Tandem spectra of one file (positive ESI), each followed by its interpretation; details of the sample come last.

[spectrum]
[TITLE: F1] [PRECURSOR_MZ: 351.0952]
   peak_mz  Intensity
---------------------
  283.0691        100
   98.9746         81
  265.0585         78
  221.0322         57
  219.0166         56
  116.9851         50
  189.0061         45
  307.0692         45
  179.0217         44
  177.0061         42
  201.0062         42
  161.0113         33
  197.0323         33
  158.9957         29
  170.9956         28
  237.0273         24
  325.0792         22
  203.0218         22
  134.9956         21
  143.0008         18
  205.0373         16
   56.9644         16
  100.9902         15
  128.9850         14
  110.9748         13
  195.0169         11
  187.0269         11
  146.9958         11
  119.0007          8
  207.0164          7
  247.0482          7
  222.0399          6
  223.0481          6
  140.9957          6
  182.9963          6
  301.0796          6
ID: Reads as metal adduct ion. Retention time: 3.2 min.

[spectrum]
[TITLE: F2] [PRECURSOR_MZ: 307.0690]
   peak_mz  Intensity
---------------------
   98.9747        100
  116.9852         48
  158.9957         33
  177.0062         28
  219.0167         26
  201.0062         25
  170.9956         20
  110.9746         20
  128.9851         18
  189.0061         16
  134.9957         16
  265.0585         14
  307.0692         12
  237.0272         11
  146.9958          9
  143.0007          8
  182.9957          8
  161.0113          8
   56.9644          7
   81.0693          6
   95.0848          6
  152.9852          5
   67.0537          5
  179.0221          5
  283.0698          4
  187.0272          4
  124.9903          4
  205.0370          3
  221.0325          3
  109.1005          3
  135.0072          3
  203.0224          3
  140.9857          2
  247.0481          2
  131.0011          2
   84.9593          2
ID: Reads as calcium adduct ion (CaC10H19O8+). Retention time: 3.2 min.

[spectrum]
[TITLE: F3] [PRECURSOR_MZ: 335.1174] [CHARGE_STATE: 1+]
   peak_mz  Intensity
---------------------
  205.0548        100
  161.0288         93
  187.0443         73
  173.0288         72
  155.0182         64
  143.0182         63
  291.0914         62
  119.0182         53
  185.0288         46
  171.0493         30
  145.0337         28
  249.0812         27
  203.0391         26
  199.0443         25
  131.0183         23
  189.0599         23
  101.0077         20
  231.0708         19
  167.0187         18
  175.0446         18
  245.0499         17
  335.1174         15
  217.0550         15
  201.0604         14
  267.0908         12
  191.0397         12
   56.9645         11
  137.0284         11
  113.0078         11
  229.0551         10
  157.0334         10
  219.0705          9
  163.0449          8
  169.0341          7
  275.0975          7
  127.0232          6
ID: Mass differences fit C6H10O4 to 189.0599. Retention time: 3.2 min.

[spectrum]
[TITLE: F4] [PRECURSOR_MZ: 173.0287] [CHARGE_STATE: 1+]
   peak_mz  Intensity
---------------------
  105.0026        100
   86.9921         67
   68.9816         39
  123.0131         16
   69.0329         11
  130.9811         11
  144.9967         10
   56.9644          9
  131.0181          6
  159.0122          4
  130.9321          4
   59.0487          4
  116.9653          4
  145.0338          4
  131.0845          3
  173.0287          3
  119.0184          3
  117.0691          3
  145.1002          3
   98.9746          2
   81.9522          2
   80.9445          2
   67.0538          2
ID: Reads as magnesium adduct ion (MgC5H9O5+). Retention time: 3.2 min.

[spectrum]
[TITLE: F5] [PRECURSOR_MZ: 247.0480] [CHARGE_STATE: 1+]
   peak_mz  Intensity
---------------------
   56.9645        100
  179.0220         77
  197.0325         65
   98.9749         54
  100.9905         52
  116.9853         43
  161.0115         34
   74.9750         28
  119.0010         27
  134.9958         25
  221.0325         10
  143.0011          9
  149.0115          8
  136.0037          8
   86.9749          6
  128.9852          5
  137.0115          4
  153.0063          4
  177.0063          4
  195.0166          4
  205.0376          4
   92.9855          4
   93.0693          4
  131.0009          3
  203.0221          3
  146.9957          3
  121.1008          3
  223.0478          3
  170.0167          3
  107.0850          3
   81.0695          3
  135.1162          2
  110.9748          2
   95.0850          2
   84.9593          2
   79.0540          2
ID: Reads as calcium adduct ion (CaC8H15O6+). Retention time: 3.2 min.

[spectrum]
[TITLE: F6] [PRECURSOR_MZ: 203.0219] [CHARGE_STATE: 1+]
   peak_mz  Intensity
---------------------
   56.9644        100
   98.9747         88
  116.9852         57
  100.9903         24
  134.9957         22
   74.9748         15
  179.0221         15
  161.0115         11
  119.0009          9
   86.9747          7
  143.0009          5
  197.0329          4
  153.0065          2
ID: Reads as calcium adduct ion (CaC6H11O5+). Retention time: 3.2 min.

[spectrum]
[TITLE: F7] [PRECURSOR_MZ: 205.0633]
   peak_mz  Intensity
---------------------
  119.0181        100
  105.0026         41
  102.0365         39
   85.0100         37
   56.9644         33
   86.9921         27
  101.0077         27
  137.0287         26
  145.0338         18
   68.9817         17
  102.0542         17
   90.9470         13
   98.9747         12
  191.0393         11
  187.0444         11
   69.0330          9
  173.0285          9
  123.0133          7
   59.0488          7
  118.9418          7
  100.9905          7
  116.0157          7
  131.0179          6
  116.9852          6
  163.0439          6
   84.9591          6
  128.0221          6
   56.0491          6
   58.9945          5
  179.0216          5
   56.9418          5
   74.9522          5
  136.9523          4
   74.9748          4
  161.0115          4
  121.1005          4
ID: Ion formula C7H13N2O3S+; adduct and structure open. This scan alone may not settle the call. Some main peaks are unassigned, so the spectrum may be mixed. Retention time: 3.3 min.

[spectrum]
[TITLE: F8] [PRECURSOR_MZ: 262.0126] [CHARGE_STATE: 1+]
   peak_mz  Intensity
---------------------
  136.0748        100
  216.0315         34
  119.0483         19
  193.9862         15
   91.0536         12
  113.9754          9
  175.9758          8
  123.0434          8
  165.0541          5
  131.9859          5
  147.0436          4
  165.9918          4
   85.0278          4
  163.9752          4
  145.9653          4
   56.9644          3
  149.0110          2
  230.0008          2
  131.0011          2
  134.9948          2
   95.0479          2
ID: Low-mass fragments fit 123.0434 C7H7O2+. Retention time: 3.3 min.

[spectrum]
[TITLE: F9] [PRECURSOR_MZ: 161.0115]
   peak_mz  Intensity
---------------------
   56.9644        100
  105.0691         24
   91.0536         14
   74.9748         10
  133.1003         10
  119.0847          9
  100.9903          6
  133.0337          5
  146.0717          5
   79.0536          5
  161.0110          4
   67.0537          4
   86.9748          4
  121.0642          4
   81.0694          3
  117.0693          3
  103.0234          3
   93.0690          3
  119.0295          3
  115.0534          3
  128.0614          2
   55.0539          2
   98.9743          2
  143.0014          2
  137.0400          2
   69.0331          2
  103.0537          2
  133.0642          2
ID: Unknown. Retention time: 3.3 min.

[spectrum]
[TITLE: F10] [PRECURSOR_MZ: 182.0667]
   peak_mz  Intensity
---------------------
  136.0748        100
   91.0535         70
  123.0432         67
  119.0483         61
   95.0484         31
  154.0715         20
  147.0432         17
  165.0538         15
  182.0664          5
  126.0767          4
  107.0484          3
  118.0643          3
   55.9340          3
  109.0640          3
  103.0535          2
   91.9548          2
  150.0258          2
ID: Tentative composition C6H8N5O2+. The call may need more than this one scan. Retention time: 3.3 min.

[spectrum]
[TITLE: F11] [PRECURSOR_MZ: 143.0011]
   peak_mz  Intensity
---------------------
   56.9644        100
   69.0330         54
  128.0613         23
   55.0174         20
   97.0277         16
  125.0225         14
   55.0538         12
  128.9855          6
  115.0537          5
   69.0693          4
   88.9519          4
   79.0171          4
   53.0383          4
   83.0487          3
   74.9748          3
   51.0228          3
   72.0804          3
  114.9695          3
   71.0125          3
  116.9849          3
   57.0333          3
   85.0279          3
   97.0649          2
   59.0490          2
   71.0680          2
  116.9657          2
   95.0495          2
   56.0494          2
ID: Reads as calcium adduct ion (CaC4H7O3+). Retention time: 3.3 min.

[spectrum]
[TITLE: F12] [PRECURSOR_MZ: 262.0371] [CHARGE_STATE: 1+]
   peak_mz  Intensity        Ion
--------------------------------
  136.0748        100 C8H10NO+ tyrosine immonium
  216.0316         39 C8H10NO4S+
  218.0639         20 C8H12NO6+
  119.0482         16   C8H7O+
   85.0276         12  C4H5O2+
   91.0534         11 C7H7+ benzyl/tropylium
  123.0432          6  C7H7O2+
  165.0537          6  C9H9O3+
  149.0110          4
  147.0430          4
   56.9644          3
   60.0802          3
  202.9996          3
   95.0486          2
  131.0012          2
ID: Likely tyrosine O-sulfate, NC(Cc1ccc(OS(=O)(=O)O)cc1)C(=O)O (C9H11NO6S, [M+H]+). Likely class: Carboxylic acids and derivatives. Retention time: 3.3 min.
Ranked candidates for C9H11NO6S [M+H]+: tyrosine O-sulfate, NC(Cc1ccc(OS(=O)(=O)O)cc1)C(=O)O: 75% | not listed: 25%

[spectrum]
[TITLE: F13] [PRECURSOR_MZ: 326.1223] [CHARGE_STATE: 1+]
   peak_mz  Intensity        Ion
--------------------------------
  148.0748        100 C9H10NO+
  136.0748         98 C8H10NO+
  280.1170         89 C14H18NO5+
  123.0432         82  C7H7O2+
  165.0538         82  C9H9O3+
  308.1119         69 C15H18NO6+
  182.0803         45 C9H12NO3+
  147.0433         44  C9H7O2+
  107.0484         39   C7H7O+
  119.0484         38   C8H7O+
   97.0276         31  C5H5O2+
  326.1226         28 C15H20NO7+ (precursor)
  127.0380         28  C6H7O3+
   69.0330         23   C4H5O+
  194.0805         21 C10H12NO3+
  144.0651         17 C6H10NO3+
  161.0679         16
  262.1071         16
   87.0309         16
   85.0279         16  C4H5O2+
  160.0746         15 C10H10NO+
  143.0571         12
  121.0639         12   C8H9O+
   96.0437         11  C5H6NO+
  112.0386         10 C5H6NO2+
  260.0905         10 C14H14NO4+
  138.0541          9 C7H8NO2+
   99.0433          8  C5H7O2+
  214.0864          8
  178.0847          7 C10H12NO2+
   95.0480          7   C6H7O+
  146.0589          7  C9H8NO+
ID: [M+H-H2O]+ of C15H21NO8; probably N-Fructosyl tyrosine, O=C(O)C(Cc1ccc(O)cc1)NCC1(O)OC(CO)C(O)C1O or a near isomer. Likely class: Carboxylic acids and derivatives. Retention time: 3.3 min.
Ranked candidates for C15H21NO8 [M+H-H2O]+: N-Fructosyl tyrosine, O=C(O)C(Cc1ccc(O)cc1)NCC1(O)OC(CO)C(O)C1O: 25% | N-(1-deoxy-fructopyranos-1-yl)-tyrosine betaine, O=C(O)C(Cc1ccc(O)cc1)NCC1(O)OCC(O)C(O)C1O: 12% | O=C(O)C(Cc1ccc(O)cc1)NCC(=O)C(O)C(O)C(O)CO: 8% | O=C(O)C(Cc1ccc(O)cc1)NC1(CO)OC(CO)C(O)C1O: 7% | not listed: 48%

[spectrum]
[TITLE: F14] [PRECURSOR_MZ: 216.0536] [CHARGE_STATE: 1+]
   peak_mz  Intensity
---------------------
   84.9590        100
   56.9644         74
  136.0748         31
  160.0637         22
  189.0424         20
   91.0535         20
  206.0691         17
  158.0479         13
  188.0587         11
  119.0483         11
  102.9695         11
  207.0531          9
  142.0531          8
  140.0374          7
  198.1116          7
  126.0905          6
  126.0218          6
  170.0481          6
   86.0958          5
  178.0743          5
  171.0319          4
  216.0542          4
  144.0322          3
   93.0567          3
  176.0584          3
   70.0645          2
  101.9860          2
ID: Reads as calcium adduct ion (CaC7H14NO4+). Retention time: 3.3 min.

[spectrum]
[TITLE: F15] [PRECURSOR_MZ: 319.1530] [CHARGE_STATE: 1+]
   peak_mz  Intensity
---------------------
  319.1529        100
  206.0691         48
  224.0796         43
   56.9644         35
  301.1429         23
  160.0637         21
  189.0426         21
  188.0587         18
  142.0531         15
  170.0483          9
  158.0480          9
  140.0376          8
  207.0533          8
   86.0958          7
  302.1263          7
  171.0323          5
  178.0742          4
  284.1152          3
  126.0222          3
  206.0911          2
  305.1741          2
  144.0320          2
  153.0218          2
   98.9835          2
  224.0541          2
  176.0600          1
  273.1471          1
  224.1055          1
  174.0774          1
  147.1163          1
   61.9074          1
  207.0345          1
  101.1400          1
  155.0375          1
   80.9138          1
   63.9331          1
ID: Reads as calcium adduct ion (CaC13H26N3O2Na+). Retention time: 3.3 min.

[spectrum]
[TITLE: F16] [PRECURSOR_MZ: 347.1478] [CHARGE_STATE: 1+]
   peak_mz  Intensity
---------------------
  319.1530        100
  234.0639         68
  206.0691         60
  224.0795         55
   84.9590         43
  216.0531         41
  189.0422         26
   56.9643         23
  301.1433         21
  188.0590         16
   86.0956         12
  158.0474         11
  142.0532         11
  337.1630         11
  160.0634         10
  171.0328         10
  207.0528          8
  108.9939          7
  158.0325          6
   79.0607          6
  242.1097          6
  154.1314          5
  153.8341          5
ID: Reads as calcium adduct ion (CaC13H27N2O6+). Retention time: 3.3 min.

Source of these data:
Species: Homo sapiens
MS platform: Orbitrap Fusion Lumos
Method: C18 HSS T3, positive mode
Material: plasma (NIST SRM 1950)
Extract: cold ethanol protein precipitation
Title: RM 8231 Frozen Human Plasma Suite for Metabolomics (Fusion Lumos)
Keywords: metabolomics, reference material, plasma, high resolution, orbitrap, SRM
